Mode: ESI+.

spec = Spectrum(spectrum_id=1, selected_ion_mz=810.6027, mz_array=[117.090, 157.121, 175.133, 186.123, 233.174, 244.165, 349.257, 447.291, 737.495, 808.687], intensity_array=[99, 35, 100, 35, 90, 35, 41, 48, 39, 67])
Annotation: Ion formula probably C46H85NO8P+. This scan alone may not settle the call. It comes off at 10.0 min.

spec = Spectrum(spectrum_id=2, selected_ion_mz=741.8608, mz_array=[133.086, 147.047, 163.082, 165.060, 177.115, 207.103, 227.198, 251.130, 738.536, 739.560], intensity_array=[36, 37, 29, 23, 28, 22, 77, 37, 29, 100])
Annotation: Small ions: 133.086 C6H13O3+. Possible markers: 133.086 (polyethylene glycol unit). Formula: undetermined. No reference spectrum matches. It comes off at 10.2 min.

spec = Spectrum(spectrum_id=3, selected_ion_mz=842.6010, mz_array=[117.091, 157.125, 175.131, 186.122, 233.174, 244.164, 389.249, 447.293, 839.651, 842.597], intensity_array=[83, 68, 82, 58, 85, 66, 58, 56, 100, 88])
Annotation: Formula: undetermined. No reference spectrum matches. It comes off at 10.2 min.

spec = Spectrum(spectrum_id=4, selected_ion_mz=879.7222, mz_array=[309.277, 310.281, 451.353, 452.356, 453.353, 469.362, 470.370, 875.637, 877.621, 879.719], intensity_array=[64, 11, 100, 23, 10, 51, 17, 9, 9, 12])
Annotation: Ion formula probably C58H96NaO4+. This scan alone may not settle the call. Confidence 0.80. It comes off at 10.1 min.
Assigned peaks: 309.277 C20H37O2+; 451.353 C29H48NaO2+; 469.362 C29H50NaO3+; 470.370 C29H51NaO3+•; 879.719 precursor

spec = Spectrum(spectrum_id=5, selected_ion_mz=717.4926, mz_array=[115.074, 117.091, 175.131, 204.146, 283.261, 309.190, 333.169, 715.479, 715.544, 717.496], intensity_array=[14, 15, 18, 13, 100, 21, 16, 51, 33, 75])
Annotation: Small ions: 117.091 C6H13O2+. Formula: undetermined. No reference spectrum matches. It comes off at 10.3 min.

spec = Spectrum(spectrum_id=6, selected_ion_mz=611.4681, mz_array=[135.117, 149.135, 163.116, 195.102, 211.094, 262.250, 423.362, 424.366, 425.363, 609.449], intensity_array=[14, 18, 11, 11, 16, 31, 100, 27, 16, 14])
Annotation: Ion formula probably C39H63O5+. This scan alone may not settle the call. It comes off at 10.3 min.

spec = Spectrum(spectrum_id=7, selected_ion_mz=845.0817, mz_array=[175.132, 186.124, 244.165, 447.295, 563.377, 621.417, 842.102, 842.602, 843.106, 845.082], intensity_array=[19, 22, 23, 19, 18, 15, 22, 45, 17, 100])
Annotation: Formula: undetermined. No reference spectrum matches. It comes off at 10.3 min.

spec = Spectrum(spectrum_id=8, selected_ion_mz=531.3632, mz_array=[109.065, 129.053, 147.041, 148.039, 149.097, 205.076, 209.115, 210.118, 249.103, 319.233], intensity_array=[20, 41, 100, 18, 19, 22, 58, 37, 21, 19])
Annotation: Ion formula probably C30H52NaO6+. This scan alone may not settle the call. It comes off at 9.9 min.

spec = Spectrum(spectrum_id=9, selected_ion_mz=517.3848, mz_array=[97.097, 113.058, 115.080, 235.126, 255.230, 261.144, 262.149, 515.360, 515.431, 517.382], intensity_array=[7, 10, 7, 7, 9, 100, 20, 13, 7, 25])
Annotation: Likely formula C30H54O5 ([M+Na]+, ion C30H54NaO5+). This scan alone may not settle the call. Confidence 0.92. It comes off at 9.9 min.
Assigned peaks: 113.058 C4H10NaO2+; 255.230 C16H31O2+; 261.144 C14H22NaO3+; 517.382 precursor

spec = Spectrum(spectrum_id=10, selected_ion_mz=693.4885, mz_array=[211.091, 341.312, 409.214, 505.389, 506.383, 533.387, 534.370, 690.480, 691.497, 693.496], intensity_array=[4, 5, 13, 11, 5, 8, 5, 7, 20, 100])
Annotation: Formula: undetermined. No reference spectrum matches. It comes off at 10.2 min.

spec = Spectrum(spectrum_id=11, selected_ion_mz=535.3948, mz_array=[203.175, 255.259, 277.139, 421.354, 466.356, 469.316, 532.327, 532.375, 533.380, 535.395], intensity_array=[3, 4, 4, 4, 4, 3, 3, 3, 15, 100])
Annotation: Ion formula probably C30H56NaO6+. Another ion of the same compound would help confirm this. It comes off at 10.3 min.

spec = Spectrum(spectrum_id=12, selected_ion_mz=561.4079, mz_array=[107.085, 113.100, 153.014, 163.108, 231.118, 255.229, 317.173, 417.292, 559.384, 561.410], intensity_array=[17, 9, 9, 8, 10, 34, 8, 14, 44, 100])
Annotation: Small ions: 107.085 C8H11+. Formula: undetermined. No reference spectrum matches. It comes off at 10.1 min.

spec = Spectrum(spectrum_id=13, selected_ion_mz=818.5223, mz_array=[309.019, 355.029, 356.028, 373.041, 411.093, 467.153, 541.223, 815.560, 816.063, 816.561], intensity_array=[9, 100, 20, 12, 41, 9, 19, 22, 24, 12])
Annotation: Ion formula probably C42H76NO14+. Another ion of the same compound would help confirm this. It comes off at 10.2 min.

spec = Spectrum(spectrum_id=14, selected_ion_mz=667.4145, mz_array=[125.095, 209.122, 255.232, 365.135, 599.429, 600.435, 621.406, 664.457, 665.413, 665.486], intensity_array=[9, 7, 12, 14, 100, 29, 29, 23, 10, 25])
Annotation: Ion formula probably C38H60NaO8+. This scan alone may not settle the call. Confidence 0.77. It comes off at 9.8 min.
Assigned peaks: 125.095 C8H13O+; 255.232 C16H31O2+; 365.135 C20H22NaO5+

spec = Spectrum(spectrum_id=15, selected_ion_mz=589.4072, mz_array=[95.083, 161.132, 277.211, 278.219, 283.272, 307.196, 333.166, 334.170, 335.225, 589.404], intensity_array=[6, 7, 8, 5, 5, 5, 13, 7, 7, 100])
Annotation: Ion formula probably C35H57O7+. This scan alone may not settle the call. It comes off at 9.8 min.

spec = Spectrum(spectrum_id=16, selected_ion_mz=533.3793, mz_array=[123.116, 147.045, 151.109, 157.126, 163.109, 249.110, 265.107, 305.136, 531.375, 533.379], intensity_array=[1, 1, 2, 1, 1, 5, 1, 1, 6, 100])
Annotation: Ion formula probably C30H54NaO6+. Another ion of the same compound would help confirm this. It comes off at 10.0 min.

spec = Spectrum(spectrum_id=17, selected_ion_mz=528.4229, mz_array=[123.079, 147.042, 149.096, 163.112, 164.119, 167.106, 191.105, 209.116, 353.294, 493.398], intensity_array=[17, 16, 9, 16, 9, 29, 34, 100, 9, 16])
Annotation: Likely formula C30H54O6 ([M+NH4]+, ion C30H58NO6+). This scan alone may not settle the call. Confidence 0.73. It comes off at 9.9 min.
Assigned peaks: 123.079 C8H11O+; 149.096 C10H13O+; 167.106 C10H15O2+; 209.116 C12H17O3+

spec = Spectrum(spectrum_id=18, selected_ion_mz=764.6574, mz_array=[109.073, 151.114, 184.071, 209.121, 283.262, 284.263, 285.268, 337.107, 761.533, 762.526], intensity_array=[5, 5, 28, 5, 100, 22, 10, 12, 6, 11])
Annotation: Ion formula probably C43H90NO9+. This scan alone may not settle the call. Confidence 0.72. It comes off at 10.0 min.
Assigned peaks: 283.262 C18H35O2+
Ranked candidates for C43H86O9 [M+NH4]+: CCCCCCCCCCCCCCCC(=O)OCCOCCOCCOCCOCCOCCOCCOCCCCCCCCCCCCC, p=34%; something else, p=66%

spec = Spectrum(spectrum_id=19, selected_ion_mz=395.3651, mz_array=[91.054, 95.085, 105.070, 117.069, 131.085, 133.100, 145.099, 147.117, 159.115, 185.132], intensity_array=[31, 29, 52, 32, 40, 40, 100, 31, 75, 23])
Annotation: Likely formula C29H50O2 ([M+H-2H2O]+, ion C29H47+). Class: Steroids and steroid derivatives. Confidence 0.86. It comes off at 9.9 min.
Assigned peaks: 91.054 C7H7+; 95.085 C7H11+; 105.070 C8H9+; 117.069 C9H9+; 131.085 C10H11+; 133.100 C10H13+; 147.117 C11H15+; 185.132 C14H17+

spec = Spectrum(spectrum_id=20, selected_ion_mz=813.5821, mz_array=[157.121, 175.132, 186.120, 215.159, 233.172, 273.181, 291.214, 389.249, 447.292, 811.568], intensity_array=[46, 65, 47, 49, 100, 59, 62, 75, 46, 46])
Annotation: Formula: undetermined. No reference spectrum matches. It comes off at 9.9 min.

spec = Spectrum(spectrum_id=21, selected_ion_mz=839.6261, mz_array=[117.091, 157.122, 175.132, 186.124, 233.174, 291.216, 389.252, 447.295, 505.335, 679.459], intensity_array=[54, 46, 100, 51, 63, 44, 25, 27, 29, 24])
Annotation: Small ions: 157.122 C9H17O2+, 117.091 C6H13O2+. Formula: undetermined. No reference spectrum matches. It comes off at 10.2 min.

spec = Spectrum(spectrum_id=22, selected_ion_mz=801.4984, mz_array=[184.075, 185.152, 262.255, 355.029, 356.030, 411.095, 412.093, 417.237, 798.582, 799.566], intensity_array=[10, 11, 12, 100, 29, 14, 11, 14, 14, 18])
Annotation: Ion formula probably C42H73O14+. This scan alone may not settle the call. It comes off at 10.2 min.

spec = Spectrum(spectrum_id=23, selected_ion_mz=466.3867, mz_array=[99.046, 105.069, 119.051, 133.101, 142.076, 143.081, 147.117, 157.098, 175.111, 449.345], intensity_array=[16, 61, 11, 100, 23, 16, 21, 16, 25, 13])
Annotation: Ion formula probably C28H52NO4+. Confidence 0.81. It comes off at 10.2 min.
Assigned peaks: 105.069 C8H9+; 133.101 C10H13+; 147.117 C11H15+; 175.111 C12H15O+

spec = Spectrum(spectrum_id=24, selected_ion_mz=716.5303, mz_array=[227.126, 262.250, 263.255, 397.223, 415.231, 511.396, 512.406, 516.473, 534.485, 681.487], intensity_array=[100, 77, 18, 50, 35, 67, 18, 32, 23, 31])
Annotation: Ion formula probably C39H74NO10+. Confidence 0.79. It comes off at 10.1 min.
Assigned peaks: 227.126 C12H19O4+; 415.231 C21H35O8+; 511.396 C30H55O6+; 534.485 C34H64NO3+

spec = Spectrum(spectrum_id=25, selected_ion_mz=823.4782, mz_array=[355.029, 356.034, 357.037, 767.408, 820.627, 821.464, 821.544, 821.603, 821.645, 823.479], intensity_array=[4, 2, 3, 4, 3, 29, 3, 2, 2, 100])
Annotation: Ion formula C42H72NaO14+; adduct and structure open. It comes off at 10.1 min.

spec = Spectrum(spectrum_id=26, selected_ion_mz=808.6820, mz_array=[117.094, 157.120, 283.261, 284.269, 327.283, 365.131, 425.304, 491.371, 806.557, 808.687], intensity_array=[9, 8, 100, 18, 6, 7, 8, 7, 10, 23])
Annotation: Ion formula probably C45H94NO10+. This scan alone may not settle the call. It comes off at 9.9 min.

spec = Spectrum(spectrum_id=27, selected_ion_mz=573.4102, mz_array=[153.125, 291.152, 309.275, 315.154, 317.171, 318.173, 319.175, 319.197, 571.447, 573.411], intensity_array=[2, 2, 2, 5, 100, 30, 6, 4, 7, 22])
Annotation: Ion formula probably C33H58NaO6+. This scan alone may not settle the call. Confidence 0.79. It comes off at 10.2 min.
Assigned peaks: 317.171 C17H26NaO4+; 573.411 precursor

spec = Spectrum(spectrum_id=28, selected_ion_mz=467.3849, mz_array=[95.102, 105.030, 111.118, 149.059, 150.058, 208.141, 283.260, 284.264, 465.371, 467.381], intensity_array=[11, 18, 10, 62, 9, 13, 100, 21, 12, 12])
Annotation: Ion formula probably C30H52NaO2+. This scan alone may not settle the call. It comes off at 10.1 min.

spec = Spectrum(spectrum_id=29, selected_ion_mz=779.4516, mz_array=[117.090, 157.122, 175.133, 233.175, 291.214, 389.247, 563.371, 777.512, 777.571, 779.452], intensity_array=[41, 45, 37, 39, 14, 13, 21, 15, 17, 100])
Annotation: Small ions: 157.122 C9H17O2+. Formula: undetermined. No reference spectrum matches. It comes off at 9.8 min.

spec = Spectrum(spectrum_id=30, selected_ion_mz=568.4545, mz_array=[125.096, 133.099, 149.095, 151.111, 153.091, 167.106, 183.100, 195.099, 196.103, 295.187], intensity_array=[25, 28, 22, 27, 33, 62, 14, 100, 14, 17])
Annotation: Ion formula probably C33H62NO6+. This scan alone may not settle the call. It comes off at 10.2 min.

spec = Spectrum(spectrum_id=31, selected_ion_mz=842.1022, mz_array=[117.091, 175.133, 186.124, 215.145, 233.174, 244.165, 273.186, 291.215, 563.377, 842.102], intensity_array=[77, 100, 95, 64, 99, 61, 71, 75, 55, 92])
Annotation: Small ions: 117.091 C6H13O2+. Formula: undetermined. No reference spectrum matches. It comes off at 10.3 min.

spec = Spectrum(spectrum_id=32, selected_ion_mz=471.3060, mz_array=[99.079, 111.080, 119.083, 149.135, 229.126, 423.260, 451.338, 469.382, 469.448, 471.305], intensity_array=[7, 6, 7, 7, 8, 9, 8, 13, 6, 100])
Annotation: Ion formula C27H44NaO5+; adduct and structure open. Another ion of the same compound would help confirm this. It comes off at 10.1 min.

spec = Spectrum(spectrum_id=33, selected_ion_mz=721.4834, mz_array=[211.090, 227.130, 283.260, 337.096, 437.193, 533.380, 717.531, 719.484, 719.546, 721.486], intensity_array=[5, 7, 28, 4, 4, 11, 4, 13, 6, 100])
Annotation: Ion formula probably C39H70NaO10+. Another ion of the same compound would help confirm this. It comes off at 10.1 min.

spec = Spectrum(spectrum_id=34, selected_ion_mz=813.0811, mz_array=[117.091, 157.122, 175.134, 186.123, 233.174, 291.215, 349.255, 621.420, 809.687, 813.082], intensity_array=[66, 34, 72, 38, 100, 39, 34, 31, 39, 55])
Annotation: Small ions: 157.122 C9H17O2+, 117.091 C6H13O2+. Formula: undetermined. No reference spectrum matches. It comes off at 10.0 min.

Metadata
Sample origin: Homo sapiens
Instrument: maXis
Study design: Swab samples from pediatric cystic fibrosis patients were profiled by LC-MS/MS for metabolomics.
Method: maXis LC-MS/MS
Clinical group: pediatric cystic fibrosis
Project: Pediatric CF samples
Accession: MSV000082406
